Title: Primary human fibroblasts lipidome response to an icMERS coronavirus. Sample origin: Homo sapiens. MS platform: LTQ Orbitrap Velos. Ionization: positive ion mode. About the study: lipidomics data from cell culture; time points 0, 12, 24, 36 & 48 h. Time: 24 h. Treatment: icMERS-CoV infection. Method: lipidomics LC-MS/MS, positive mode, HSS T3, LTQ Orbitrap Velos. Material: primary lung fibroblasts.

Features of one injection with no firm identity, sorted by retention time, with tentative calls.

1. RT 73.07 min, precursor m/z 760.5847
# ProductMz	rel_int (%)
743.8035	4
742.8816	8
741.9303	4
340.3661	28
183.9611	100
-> Ion formula C42H83NO8P+; adduct and structure open. A better scan would help confirm this. Some main peaks are unassigned, so the spectrum may be mixed.

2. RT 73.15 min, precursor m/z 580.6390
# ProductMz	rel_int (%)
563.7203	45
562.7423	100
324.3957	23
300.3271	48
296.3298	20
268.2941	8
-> Ion formula C39H82NO+; adduct and structure open. A better scan would help confirm this.

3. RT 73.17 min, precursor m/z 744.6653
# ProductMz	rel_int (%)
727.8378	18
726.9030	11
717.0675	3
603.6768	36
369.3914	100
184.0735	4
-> Ion formula C51H86NO2+; adduct and structure open. A better scan would help confirm this. Some main peaks are unassigned, so the spectrum may be mixed.

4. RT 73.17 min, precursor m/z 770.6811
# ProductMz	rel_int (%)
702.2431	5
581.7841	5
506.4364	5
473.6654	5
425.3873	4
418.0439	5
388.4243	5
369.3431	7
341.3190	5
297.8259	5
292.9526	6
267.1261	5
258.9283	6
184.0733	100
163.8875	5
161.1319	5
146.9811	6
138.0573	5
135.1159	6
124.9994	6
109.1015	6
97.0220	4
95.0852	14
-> By mass alone: 161.1319 C12H17+, 109.1015 C8H13+, 95.0852 C7H11+.

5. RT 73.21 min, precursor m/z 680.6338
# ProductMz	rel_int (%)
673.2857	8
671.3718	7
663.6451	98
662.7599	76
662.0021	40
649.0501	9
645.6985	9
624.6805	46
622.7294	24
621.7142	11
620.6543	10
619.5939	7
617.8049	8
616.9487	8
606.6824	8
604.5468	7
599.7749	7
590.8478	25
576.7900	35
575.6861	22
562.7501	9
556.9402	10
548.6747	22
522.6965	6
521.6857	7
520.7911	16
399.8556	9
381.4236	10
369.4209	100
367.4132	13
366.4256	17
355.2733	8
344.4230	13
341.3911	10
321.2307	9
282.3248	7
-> Likely inorganic or metal-containing ion.

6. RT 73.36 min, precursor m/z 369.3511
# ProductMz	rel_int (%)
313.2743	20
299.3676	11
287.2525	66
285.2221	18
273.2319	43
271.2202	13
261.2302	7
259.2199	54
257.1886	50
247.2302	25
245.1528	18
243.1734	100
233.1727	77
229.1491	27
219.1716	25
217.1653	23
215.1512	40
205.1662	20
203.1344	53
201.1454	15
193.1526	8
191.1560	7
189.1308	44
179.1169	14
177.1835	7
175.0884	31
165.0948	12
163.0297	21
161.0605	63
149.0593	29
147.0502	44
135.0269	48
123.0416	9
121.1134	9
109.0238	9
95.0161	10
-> Ion formula C27H45+; adduct and structure open. A better scan would help confirm this. Some main peaks are unassigned, so the spectrum may be mixed.

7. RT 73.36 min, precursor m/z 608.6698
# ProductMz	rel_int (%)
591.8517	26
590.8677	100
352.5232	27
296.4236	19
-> Best ion formula, uncertain: C41H86NO+. A better scan would help confirm this.

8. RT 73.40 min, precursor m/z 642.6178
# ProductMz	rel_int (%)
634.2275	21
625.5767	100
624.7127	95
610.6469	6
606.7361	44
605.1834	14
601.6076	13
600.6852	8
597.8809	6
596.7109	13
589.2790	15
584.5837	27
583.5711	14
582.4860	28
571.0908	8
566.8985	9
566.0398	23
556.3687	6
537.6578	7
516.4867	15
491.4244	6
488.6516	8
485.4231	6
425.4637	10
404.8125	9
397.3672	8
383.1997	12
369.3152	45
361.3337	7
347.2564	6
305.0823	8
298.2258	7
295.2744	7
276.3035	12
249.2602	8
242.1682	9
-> Best ion formula, uncertain: C43H80NO2+.

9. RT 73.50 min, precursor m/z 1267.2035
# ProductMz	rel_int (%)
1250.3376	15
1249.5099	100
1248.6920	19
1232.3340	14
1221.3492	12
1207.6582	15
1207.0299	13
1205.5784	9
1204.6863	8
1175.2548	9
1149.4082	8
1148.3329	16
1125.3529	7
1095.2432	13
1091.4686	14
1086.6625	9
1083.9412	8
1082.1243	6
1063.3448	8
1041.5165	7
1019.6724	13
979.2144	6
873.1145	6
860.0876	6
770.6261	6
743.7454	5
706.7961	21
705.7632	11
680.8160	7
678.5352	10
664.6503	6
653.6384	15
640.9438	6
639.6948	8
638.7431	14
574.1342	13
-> Best ion formula, uncertain: C86H156NO4+. Another ion of the same compound would help confirm this. Some main peaks are unassigned, so the spectrum may be mixed.

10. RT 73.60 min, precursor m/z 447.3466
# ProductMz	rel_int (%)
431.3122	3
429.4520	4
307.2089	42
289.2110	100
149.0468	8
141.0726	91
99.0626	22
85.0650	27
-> Best ion formula, uncertain: C28H47O4+. Some main peaks are unassigned, so the spectrum may be mixed.

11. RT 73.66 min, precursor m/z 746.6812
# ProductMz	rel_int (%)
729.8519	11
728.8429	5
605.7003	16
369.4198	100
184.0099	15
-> Best ion formula, uncertain: C51H88NO2+. A better scan would help confirm this. Some main peaks are unassigned, so the spectrum may be mixed.

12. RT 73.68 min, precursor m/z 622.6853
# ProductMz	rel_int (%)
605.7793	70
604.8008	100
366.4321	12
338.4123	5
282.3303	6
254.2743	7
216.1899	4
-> Best ion formula, uncertain: C42H88NO+. A better scan would help confirm this.

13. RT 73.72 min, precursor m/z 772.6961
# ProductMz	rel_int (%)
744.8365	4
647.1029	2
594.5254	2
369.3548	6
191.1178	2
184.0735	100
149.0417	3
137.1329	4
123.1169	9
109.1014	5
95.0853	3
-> By mass alone: 123.1169 C9H15+, 109.1014 C8H13+.

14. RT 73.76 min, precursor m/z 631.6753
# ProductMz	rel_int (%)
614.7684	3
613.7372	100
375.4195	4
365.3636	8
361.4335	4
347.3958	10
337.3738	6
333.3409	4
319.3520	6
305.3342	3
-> Ion formula C44H87O+; adduct and structure open. A better scan would help confirm this. Some main peaks are unassigned, so the spectrum may be mixed.

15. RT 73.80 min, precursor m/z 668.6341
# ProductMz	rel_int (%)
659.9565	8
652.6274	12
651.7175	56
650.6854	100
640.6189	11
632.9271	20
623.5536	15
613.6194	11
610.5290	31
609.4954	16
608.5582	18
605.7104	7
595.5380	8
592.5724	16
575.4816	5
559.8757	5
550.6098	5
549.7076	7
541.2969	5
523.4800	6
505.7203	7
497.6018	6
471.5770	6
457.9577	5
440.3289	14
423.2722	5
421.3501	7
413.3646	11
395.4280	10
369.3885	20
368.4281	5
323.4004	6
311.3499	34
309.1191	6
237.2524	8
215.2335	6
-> Likely inorganic or metal-containing ion.

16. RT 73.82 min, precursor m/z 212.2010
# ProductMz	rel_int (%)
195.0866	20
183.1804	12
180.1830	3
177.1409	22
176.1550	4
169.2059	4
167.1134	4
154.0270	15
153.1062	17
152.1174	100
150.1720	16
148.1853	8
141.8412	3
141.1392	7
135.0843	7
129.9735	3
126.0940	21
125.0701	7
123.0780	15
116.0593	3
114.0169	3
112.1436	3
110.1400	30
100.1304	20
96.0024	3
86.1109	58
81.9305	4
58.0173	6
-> Best ion formula, uncertain: C13H26NO+. A better scan would help confirm this. Some main peaks are unassigned, so the spectrum may be mixed.
